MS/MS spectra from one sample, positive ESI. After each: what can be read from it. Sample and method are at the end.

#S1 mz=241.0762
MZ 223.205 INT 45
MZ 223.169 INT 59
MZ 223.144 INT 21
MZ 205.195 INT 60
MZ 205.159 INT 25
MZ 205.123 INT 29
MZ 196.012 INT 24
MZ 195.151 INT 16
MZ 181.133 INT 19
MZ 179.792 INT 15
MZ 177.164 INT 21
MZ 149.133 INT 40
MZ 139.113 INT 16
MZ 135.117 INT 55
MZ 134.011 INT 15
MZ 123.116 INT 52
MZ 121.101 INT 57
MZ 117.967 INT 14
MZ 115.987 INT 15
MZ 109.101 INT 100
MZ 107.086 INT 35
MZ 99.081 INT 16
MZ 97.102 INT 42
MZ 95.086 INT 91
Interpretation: Small ions: 107.086 C8H11+, 99.081 C6H11O+, 97.102 C7H13+. It comes off at 1742 s.

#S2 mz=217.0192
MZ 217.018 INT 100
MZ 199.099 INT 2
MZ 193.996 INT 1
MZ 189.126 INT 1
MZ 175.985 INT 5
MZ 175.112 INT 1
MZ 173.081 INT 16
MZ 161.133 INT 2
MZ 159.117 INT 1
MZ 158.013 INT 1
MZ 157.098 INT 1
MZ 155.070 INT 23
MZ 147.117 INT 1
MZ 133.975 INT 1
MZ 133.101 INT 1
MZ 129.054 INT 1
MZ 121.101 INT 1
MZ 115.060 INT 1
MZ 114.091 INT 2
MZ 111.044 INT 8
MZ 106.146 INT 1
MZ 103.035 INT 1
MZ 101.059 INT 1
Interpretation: No annotation. It comes off at 1815 s.

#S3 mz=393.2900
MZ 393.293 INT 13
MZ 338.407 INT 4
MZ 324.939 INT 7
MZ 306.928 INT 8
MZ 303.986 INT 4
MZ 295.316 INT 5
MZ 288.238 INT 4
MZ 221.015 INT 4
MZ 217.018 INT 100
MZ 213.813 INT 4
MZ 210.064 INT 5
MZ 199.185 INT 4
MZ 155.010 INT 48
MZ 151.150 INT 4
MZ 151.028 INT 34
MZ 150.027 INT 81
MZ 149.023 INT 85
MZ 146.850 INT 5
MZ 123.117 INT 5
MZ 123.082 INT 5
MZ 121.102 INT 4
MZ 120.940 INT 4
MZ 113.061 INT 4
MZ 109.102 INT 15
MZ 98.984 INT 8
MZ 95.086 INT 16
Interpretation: Small ions: 123.117 C9H15+, 109.102 C8H13+, 95.086 C7H11+. It comes off at 1810 s.

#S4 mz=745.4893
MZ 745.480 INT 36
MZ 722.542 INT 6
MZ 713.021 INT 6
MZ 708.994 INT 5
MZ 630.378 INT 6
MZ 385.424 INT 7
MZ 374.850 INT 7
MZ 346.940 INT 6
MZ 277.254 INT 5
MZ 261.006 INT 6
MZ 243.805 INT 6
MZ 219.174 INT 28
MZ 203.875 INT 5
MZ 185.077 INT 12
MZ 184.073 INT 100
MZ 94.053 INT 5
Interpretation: Ranked ion formulas (unconfirmed): C35H75N2O10P2+ 0.19. It comes off at 1777 s.

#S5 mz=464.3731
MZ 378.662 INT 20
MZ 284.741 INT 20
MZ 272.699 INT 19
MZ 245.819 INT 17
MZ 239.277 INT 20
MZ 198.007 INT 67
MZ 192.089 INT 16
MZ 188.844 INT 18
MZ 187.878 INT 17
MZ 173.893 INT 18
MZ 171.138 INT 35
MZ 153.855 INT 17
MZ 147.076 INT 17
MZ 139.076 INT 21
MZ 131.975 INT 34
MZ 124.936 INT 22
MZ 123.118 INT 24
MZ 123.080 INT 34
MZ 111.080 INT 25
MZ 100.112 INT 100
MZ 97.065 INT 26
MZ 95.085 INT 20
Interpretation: Ion formula probably C28H50NO4+. It comes off at 1805 s.

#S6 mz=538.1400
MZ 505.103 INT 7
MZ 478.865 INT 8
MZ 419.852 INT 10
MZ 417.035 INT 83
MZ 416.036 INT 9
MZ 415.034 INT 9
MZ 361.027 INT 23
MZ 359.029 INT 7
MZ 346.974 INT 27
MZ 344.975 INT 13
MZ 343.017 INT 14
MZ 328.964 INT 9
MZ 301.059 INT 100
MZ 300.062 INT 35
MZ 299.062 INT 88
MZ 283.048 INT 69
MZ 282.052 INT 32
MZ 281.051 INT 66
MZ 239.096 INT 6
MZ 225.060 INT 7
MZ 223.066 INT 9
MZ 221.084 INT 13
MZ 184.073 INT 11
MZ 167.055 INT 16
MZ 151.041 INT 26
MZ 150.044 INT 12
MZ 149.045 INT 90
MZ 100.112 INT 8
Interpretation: Small ions: 100.112 C6H14N+. It comes off at 1780 s.

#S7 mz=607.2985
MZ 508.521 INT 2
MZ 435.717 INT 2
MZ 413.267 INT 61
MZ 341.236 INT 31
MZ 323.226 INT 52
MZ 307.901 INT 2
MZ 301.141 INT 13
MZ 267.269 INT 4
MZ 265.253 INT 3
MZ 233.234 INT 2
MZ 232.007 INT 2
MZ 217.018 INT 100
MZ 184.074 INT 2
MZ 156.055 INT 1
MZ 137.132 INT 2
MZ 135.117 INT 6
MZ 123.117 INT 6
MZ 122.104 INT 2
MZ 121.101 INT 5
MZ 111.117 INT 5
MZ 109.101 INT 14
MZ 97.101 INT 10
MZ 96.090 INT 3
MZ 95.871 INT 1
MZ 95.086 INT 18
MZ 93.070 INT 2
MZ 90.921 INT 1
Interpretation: Small ions: 135.117 C10H15+, 123.117 C9H15+, 109.101 C8H13+, 97.101 C7H13+, 95.086 C7H11+. It comes off at 1812 s.

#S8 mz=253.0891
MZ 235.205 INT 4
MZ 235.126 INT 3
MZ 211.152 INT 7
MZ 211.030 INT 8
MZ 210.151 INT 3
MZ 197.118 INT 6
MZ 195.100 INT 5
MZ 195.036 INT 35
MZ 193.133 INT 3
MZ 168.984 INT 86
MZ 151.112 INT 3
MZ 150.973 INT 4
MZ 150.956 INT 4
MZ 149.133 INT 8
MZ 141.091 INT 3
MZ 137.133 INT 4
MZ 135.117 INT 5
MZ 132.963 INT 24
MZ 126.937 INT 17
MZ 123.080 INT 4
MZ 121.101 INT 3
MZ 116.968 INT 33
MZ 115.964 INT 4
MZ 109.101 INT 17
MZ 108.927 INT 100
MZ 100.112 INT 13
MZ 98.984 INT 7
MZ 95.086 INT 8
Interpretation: Small ions: 149.133 C11H17+, 135.117 C10H15+, 109.101 C8H13+, 95.086 C7H11+. It comes off at 1690 s.

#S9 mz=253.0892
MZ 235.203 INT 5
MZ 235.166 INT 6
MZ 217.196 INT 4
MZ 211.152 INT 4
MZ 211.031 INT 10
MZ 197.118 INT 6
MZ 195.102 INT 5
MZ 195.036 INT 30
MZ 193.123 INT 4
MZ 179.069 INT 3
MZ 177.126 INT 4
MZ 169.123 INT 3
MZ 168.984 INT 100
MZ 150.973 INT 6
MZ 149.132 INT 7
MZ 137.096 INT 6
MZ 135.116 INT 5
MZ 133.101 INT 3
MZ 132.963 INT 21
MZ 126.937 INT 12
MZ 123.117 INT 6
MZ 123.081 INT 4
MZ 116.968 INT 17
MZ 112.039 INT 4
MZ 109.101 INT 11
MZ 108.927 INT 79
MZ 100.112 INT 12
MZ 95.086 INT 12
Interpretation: Small ions: 149.132 C11H17+, 135.116 C10H15+, 123.117 C9H15+, 109.101 C8H13+, 95.086 C7H11+. It comes off at 1629 s.

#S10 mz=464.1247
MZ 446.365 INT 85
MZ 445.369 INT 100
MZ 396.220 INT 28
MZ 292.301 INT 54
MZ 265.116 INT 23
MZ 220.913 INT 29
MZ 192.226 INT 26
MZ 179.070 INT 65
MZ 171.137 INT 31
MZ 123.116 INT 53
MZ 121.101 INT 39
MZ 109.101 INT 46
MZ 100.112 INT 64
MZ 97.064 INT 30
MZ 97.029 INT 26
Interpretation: Small ions: 123.116 C9H15+, 121.101 C9H13+, 109.101 C8H13+, 100.112 C6H14N+, 97.029 C5H5O2+. It comes off at 1631 s.

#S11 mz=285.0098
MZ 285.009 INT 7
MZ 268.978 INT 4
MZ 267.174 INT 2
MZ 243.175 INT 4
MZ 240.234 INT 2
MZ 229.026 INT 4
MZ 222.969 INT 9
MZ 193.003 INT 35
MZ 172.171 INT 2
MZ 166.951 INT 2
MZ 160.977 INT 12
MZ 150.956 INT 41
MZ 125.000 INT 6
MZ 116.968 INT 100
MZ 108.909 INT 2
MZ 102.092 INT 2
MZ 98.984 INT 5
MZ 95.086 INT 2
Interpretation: Likely inorganic or metal-containing ion. (p = 0.80). It comes off at 1733 s.

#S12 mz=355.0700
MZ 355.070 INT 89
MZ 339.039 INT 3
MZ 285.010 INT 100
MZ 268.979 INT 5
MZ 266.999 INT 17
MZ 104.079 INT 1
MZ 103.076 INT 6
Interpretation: Likely siloxane background ion. (p = 0.95). It comes off at 1731 s.

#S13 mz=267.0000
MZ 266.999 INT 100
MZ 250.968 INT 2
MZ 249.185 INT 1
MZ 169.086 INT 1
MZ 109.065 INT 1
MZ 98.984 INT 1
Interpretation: Likely inorganic or metal-containing ion. This scan alone may not settle the call. (p = 0.77). It comes off at 1719 s.

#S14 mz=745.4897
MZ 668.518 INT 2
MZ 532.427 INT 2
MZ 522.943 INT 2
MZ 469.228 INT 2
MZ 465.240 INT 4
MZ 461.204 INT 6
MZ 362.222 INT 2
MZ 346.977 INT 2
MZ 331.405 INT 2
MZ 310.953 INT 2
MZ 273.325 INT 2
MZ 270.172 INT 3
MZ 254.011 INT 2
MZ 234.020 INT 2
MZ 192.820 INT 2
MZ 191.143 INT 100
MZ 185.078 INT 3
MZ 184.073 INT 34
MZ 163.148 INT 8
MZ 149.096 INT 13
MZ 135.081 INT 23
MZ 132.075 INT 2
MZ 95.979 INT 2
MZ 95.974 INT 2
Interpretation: Small ions: 163.148 C12H19+, 135.081 C9H11O+. It comes off at 1666 s.

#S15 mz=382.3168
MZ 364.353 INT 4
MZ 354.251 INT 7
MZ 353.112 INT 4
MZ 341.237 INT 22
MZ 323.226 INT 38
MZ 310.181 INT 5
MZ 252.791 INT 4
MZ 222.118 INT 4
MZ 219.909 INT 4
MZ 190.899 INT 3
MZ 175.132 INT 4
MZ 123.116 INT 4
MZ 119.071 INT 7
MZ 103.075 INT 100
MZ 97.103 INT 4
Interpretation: Small ions: 119.071 C5H11O3+, 103.075 C5H11O2+. It comes off at 1789 s.

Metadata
Source: Mus musculus
Mass spectrometer: LTQ Orbitrap Velos
Material: lung
Method: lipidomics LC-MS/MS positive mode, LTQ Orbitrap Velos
Time: 2 days
Project: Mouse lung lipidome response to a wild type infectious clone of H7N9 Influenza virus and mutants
Keywords: omics, lipidomics, H7N9
